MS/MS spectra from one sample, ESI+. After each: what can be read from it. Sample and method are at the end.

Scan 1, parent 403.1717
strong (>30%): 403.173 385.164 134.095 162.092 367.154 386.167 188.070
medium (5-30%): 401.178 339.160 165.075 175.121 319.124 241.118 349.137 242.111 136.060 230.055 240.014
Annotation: Precursor loses C6H10O5 to 241.118. RT 135 s.

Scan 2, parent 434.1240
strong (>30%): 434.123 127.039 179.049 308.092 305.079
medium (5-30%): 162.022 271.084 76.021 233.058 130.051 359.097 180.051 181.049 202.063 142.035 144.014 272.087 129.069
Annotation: Ion C16H24N3O9S+, likely [M+H]+ of C16H23N3O9S; structure open. Likely class: Carboxylic acids and derivatives. RT 131 s.
Peaks: 76.021 C2H6NS+; 127.039 C6H7O3+; 130.051 C5H8NO3+; 142.035 C2H8NO6+; 144.014 CH6NO7+; 162.022 C5H8NO3S+; 202.063 C12H10O3+•; 305.079 C11H17N2O6S+; 308.092 C10H18N3O6S+; 359.097 C13H17N3O9+•; 434.123 C16H24N3O9S+ (precursor)

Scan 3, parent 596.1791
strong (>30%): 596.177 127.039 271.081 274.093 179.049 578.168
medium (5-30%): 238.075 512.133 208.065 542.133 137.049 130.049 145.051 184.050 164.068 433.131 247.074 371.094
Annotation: Precursor loses H2O to 578.168. By mass alone: 130.049 C5H8NO3+, 127.039 C6H7O3+. RT 136 s.

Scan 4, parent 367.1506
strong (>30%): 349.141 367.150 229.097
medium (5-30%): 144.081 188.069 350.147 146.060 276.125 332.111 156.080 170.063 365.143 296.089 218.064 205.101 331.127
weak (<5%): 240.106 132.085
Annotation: Likely 1-beta-D-Glucopyranosyl-L-tryptophan, NC(Cc1cn(C2OC(CO)C(O)C(O)C2O)c2ccccc12)C(=O)O or a close isomer (C17H22N2O7, [M+H]+). RT 134 s.
Peaks: 144.081 C10H10N+; 146.060 C9H8NO+; 156.080 C11H10N+; 205.101 C16H13+; 229.097 C13H13N2O2+; 349.141 C17H21N2O6+ (H2O lost)
Ranked candidates for C17H22N2O7 [M+H]+: 1-beta-D-Glucopyranosyl-L-tryptophan, NC(Cc1cn(C2OC(CO)C(O)C(O)C2O)c2ccccc12)C(=O)O (0.10); Tryptophan 2-C-mannoside, NC(Cc1c(C2OC(CO)C(O)C(O)C2O)[nH]c2ccccc12)C(=O)O (0.10); other (0.80)

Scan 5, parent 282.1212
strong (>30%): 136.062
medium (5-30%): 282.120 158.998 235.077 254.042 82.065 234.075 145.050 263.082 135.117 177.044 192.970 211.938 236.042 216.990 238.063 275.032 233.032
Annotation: Tentative composition C11H16N5O4+. This scan alone may not settle the call. RT 136 s.
Peaks: 82.065 C5H8N+; 136.062 C5H6N5+; 145.050 C6H9O4+; 234.075 C10H10N4O3+•; 282.120 C11H16N5O4+ (precursor)

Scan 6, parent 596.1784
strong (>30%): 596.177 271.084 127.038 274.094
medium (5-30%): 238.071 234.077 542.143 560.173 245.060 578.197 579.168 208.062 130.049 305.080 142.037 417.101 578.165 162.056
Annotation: Unknown. RT 134 s.

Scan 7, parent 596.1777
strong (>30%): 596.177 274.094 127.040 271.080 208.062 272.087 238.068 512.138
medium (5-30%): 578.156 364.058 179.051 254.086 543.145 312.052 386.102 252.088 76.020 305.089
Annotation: By mass alone: 127.040 C6H7O3+. RT 135 s.

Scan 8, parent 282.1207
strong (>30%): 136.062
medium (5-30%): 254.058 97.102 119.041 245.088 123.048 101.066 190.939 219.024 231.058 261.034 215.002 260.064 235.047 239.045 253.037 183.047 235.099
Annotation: Tentative composition C11H16N5O4+. RT 135 s.
Peaks: 136.062 C5H6N5+
Ranked candidates for C11H15N5O4 [M+H]+: 3'-O-Methyladenosine, COC1C(CO)OC(n2cnc3c(N)ncnc32)C1O (0.06); CC1(O)C(CO)OC(n2cnc3c(N)ncnc32)C1O (0.04); other (0.90)

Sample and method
Organism: Mus musculus
Acquired on: maXis
Preparation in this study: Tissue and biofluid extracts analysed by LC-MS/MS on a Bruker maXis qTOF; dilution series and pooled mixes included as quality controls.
Treatment: saline, Streptococcus
Material: liver
Data set: CalTech murine model autism study 2nd set
Keywords: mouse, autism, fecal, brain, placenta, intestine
